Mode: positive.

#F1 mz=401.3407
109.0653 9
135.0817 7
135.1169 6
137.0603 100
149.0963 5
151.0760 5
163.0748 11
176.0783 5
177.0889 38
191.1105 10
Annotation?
Tentative composition C27H45O2+. A better scan would help confirm this. Eluted at 430 s.
Peak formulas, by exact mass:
- 109.0653 C7H9O+
- 135.1169 C10H15+
- 137.0603 C8H9O2+
- 149.0963 C10H13O+
- 151.0760 C9H11O2+
- 163.0748 C10H11O2+
Structure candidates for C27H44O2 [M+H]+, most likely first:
- 2,8-dimethyl-2-(4,8,12-trimethyltridecyl)chromen-6-ol, Cc1cc(O)cc2c1OC(C)(CCCC(C)CCCC(C)CCCC(C)C)C=C2 0.11
- CC(=CCCC1(C)CCc2cc(O)cc(C)c2O1)CCCC(C)CCCC(C)C 0.04
- CC(=CCCC(C)CCCC1(C)CCc2cc(O)cc(C)c2O1)CCCC(C)C 0.03
- CC(C)=CCCC(C)CCCC(C)CCCC1(C)CCc2cc(O)cc(C)c2O1 0.03
- not listed 0.79

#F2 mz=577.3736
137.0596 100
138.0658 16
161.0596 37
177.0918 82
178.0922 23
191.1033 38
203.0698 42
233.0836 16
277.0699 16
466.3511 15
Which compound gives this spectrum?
No confident match or formula. Eluted at 430 s.

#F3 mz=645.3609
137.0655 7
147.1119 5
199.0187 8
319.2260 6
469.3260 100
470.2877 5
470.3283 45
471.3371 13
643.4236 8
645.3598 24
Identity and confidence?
C34H54NaO10+; most likely C34H54O10 as [M+Na]+. No structure assigned. A better scan would help confirm this. Eluted at 433 s.
Peak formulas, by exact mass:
- 469.3260 C28H46NaO4+
- 645.3598 precursor

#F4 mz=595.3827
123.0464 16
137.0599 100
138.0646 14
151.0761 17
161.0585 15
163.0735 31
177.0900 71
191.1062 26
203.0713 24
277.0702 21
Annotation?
Tentative composition C33H55O9+. Eluted at 436 s.
Peak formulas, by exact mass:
- 137.0599 C8H9O2+
- 151.0761 C9H11O2+
- 177.0900 C11H13O2+
- 191.1062 C12H15O2+
- 203.0713 C12H11O3+
- 277.0702 C14H13O6+

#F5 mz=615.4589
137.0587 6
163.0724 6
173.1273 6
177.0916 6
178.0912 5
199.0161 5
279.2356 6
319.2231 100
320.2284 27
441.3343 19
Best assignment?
Tentative composition C36H64NaO6+. A better scan would help confirm this. Eluted at 437 s.
Peak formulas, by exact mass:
- 137.0587 C8H9O2+
- 163.0724 C8H12NaO2+
- 177.0916 C11H13O2+
- 319.2231 C18H32NaO3+
- 441.3343 C27H46NaO3+

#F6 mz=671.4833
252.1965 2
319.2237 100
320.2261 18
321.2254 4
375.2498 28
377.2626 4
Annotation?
Tentative composition C39H68NaO7+. Eluted at 439 s.
Peak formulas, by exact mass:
- 319.2237 C18H32NaO3+
- 375.2498 C21H36NaO4+

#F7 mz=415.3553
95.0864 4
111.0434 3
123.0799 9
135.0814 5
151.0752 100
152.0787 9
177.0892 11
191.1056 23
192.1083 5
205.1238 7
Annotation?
Tentative formulas, best first: C28H47O2+, score 0.81. Assuming C28H47O2+: fragments: 191.1056 C12H15O2+, 151.0752 C9H11O2+, 135.0814 C9H11O+, 123.0799 C8H11O+. Eluted at 440 s.

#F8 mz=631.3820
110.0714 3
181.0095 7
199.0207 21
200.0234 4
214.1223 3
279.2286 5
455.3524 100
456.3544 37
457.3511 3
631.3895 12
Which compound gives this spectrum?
C34H56NaO9+; most likely C34H56O9 as [M+Na]+. No structure assigned. Eluted at 441 s.
Peak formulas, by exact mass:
- 199.0207 C6H8NaO6+
- 279.2286 C16H32NaO2+

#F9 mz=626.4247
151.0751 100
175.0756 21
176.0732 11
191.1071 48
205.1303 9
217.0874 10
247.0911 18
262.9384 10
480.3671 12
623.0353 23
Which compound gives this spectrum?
Tentative composition C34H60NO9+. Eluted at 442 s.
Peak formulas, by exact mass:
- 151.0751 C9H11O2+
- 175.0756 C11H11O2+
- 191.1071 C12H15O2+
- 217.0874 C16H11N+•
- 480.3671 C28H50NO5+

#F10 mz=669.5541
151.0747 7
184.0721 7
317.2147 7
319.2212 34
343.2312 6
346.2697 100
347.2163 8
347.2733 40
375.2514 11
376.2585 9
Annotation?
Tentative composition C40H74N2NaO4+. A better scan would help confirm this. Eluted at 443 s.
Peak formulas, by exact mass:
- 151.0747 C9H11O2+
- 346.2697 C20H37NNaO2+

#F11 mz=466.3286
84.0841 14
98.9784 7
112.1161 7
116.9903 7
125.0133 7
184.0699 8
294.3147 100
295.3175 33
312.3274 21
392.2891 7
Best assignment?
A weak lead: LPE O-18:1, C23H48NO6P, [M+H]+. A better scan would help confirm this. Eluted at 445 s.
Peak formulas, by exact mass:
- 294.3147 C20H40N+
- 312.3274 C20H42NO+

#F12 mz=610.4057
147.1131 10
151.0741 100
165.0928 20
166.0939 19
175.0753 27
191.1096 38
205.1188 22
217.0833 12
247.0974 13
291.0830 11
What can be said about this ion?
Tentative composition C32H56N3O8+. Eluted at 449 s.
Peak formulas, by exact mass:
- 147.1131 C6H15N2O2+
- 151.0741 C7H9N3O+•
- 175.0753 C11H11O2+
- 205.1188 C8H17N2O4+
- 217.0833 C11H11N3O2+•
- 247.0974 C14H15O4+
- 291.0830 C10H15N2O8+
Structure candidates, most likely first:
- COCCCOc1cc(CC(CC(N)C(O)CC(C(=O)OC2C3CCCOC32C(N)=O)C(C)C)C(C)C)ccc1OC as [M+NH4]+ 0.05
- COCCCOc1cc(CC(CC(NC(=O)OC(C)(C)C)C(O)CC(C)C(=O)NCCC=C=O)C(C)C)ccc1OC as [M+NH4]+ 0.03
- COCCCOc1cc(CC(CC(N)C(O)CC(C(=O)NCC(C)(C)C(=O)NCC(=O)O)C(C)C)C(C)C)ccc1OC as [M+H]+ (in silico) 0.03
- not listed 0.89

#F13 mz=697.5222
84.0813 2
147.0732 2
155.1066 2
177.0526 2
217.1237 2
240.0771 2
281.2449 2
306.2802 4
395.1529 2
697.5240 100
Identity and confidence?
A weak lead: PE-Cer 35:1;O2, C37H75N2O6P, [M+Na]+. Another ion of the same compound would help confirm this. Eluted at 451 s.
Peak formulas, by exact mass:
- 84.0813 C5H10N+
- 155.1066 C9H15O2+
- 281.2449 C16H34NaO2+
- 306.2802 C20H36NO+
- 697.5240 precursor

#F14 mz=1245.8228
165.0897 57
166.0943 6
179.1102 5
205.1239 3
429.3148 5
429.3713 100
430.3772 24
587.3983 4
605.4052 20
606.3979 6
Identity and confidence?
The ion is C70H117O18+. Another ion of the same compound would help confirm this. Eluted at 451 s.

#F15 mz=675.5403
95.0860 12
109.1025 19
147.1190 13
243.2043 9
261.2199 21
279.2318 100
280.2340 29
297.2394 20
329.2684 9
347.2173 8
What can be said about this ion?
A weak lead: PE-Cer 35:1;O2, C37H75N2O6P, [M+H]+. A better scan would help confirm this. Eluted at 451 s.
Peak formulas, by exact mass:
- 95.0860 C7H11+
- 261.2199 C18H29O+
- 279.2318 C18H31O2+

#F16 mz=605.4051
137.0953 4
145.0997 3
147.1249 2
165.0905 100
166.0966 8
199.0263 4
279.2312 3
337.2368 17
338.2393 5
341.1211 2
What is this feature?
C35H57O8+; most likely C35H56O8 as [M+H]+. No structure assigned. Likely class: Prenol lipids. Eluted at 454 s.
Peak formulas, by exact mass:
- 165.0905 C10H13O2+
- 337.2368 C20H33O4+

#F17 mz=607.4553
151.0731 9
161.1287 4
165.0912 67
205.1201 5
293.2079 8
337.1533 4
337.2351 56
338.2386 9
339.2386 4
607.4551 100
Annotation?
Tentative composition C34H64NaO7+. Eluted at 455 s.
Peak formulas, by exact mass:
- 151.0731 C7H12NaO2+
- 165.0912 C10H13O2+
- 205.1201 C11H18NaO2+
- 293.2079 C16H30NaO3+
- 337.2351 C18H34NaO4+
- 607.4551 precursor

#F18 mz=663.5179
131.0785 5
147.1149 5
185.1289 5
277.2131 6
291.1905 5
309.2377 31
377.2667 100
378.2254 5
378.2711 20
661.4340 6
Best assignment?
Tentative composition C38H72NaO7+. Eluted at 467 s.
Peak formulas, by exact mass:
- 277.2131 C16H30NaO2+
- 377.2667 C21H38NaO4+

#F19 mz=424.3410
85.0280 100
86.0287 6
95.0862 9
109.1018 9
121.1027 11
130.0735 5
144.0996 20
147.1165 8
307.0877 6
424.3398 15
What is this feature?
The ion is C25H46NO4+. A better scan would help confirm this. Eluted at 470 s.
Peak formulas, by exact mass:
- 85.0280 C4H5O2+
- 95.0862 C7H11+
- 109.1018 C8H13+
- 147.1165 C11H15+
- 424.3398 precursor

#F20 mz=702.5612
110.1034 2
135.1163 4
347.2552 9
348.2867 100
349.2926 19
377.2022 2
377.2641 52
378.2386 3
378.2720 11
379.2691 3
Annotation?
Tentative composition C43H76NO6+. A better scan would help confirm this. Eluted at 472 s.

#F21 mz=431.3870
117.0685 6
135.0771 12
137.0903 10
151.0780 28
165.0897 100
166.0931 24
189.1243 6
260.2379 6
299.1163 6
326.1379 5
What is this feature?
The ion is C29H51O2+. A better scan would help confirm this. Eluted at 475 s.

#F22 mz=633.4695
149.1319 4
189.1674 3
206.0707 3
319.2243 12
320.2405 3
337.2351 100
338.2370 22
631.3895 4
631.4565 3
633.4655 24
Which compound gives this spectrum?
Tentative composition C36H66NaO7+. Eluted at 478 s.
Peak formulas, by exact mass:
- 319.2243 C18H32NaO3+
- 337.2351 C18H34NaO4+
- 633.4655 precursor
Structure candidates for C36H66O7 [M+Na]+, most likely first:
- CCCCCC=CCC(O)C(O)CCCCCCCC(=O)OC(CCCCCCCC(=O)O)C(O)CC=CCCCCC (in silico) 0.06
- CCCCCC=CCC(O)C(O)CCCCCCCC(=O)OC(CC=CCCCCC)C(O)CCCCCCCC(=O)O (in silico) 0.03
- CCCCCCC(O)CC=CCCCCCCC(O)C(=O)OC(CCCCCCC=CCC(O)CCCCCC)C(=O)O (in silico) 0.03
- not listed 0.88

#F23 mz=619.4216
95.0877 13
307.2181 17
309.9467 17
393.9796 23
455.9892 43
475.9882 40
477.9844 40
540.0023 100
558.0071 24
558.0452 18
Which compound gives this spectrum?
Not annotated. Eluted at 482 s.

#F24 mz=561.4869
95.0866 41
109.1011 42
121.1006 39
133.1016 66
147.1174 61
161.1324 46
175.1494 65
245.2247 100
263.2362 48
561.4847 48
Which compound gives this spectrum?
The ion is C36H65O4+. Likely class: Fatty Acyls. Eluted at 498 s.
Peak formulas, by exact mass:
- 109.1011 C8H13+
- 121.1006 C9H13+
- 133.1016 C10H13+
- 147.1174 C11H15+
- 161.1324 C12H17+
- 263.2362 C18H31O+
- 561.4847 precursor

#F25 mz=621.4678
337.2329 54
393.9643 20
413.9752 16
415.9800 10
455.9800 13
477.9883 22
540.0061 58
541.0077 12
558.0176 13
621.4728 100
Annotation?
Tentative composition C35H66NaO7+. A better scan would help confirm this. Eluted at 503 s.

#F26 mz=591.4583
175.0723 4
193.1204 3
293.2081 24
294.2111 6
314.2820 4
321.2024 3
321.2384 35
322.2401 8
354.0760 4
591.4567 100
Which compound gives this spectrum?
Tentative composition C34H64NaO6+. A better scan would help confirm this. Eluted at 512 s.
Peak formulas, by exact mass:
- 175.0723 C9H12NaO2+
- 193.1204 C10H18NaO2+
- 293.2081 C16H30NaO3+
- 321.2024 C17H30NaO4+
- 321.2384 C18H34NaO3+
- 591.4567 precursor

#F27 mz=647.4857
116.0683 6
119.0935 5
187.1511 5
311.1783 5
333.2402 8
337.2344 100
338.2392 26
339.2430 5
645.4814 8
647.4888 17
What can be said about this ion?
Tentative composition C37H68NaO7+. Another ion of the same compound would help confirm this. Eluted at 525 s.
Peak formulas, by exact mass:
- 333.2402 C19H34NaO3+
- 337.2344 C18H34NaO4+

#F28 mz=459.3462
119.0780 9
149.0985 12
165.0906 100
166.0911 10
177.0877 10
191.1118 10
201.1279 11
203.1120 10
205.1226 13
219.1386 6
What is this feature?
The ion is C29H47O4+. A better scan would help confirm this. Eluted at 535 s.
Peak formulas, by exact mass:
- 165.0906 C10H13O2+
- 201.1279 C14H17O+
- 205.1226 C13H17O2+
- 219.1386 C14H19O2+

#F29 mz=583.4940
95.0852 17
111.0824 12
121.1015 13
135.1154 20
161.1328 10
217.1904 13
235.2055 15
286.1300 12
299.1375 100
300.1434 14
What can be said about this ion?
Fragments with one fitting formula: 161.1328 C12H17+, 121.1015 C9H13+, 95.0852 C7H11+. Eluted at 562 s.

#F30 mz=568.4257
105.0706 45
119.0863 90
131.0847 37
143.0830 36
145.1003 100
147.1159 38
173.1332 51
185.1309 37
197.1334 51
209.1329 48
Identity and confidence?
Fragments with one fitting formula: 173.1332 C13H17+, 131.0847 C10H11+, 119.0863 C9H11+, 105.0706 C8H9+. Eluted at 569 s.

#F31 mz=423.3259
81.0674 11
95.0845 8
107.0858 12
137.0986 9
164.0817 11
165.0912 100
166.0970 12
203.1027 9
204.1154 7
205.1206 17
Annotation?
Tentative composition C29H43O2+. Likely class: Prenol lipids. Eluted at 590 s.
Peak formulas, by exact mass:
- 95.0845 C7H11+
- 107.0858 C8H11+
- 165.0912 C10H13O2+

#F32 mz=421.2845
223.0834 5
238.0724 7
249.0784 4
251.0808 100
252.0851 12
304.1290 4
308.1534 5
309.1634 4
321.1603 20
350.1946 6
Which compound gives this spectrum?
C27H37N2O2+; most likely C27H36N2O2 as [M+H]+. No structure assigned. A better scan would help confirm this. Eluted at 597 s.
Peak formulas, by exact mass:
- 251.0808 C15H11N2O2+
- 321.1603 C20H21N2O2+
Structure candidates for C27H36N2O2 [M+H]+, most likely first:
- 1-(2-ethylhexylamino)-4-(pentylamino)anthracene-9,10-dione, CCCCCNc1ccc(NCC(CC)CCCC)c2c1C(=O)c1ccccc1C2=O 0.09
- CCCCCCCCNc1ccc(NCCCCC)c2c1C(=O)c1ccccc1C2=O (in silico) 0.07
- not listed 0.84

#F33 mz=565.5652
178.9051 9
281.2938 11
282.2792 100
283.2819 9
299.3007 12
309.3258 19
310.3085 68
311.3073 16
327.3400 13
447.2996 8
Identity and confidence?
Likely N-[2-(hexadecanoylamino)ethyl]octadecanamide, CCCCCCCCCCCCCCCCCC(=O)NCCNC(=O)CCCCCCCCCCCCCCC or a close isomer (C36H72N2O2, [M+H]+). Likely class: Fatty Acyls. Eluted at 602 s.
Peak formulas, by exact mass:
- 281.2938 C18H37N2+
- 282.2792 C18H36NO+
- 309.3258 C20H41N2+
- 310.3085 C20H40NO+
- 311.3073 C19H39N2O+
Structure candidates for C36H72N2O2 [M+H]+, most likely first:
- N-[2-(hexadecanoylamino)ethyl]octadecanamide, CCCCCCCCCCCCCCCCCC(=O)NCCNC(=O)CCCCCCCCCCCCCCC 0.73
- not listed 0.27

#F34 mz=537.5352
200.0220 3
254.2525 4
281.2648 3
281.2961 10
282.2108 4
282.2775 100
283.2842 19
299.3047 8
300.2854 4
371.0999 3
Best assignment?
C34H69N2O2+; most likely C34H68N2O2 as [M+H]+. No structure assigned. A better scan would help confirm this. Eluted at 607 s.
Peak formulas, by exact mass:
- 281.2961 C18H37N2+
- 282.2775 C18H36NO+
- 299.3047 C18H39N2O+
Structure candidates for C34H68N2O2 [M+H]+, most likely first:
- N-[2-(hexadecanoylamino)ethyl]hexadecanamide, CCCCCCCCCCCCCCCC(=O)NCCNC(=O)CCCCCCCCCCCCCCC 0.45
- not listed 0.55

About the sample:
Species: Mus musculus
Acquired on: maXis
Preparation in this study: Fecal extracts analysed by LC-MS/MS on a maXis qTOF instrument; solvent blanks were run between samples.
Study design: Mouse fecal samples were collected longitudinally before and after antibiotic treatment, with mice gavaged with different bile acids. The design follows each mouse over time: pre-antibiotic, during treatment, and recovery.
Run details: time: 24 hours; method: maXis qTOF, LC-MS/MS; material: feces; treatment: antibiotics (ampicillin, vancomycin, neomycin, metronidazole) and bile acid gavage
Title: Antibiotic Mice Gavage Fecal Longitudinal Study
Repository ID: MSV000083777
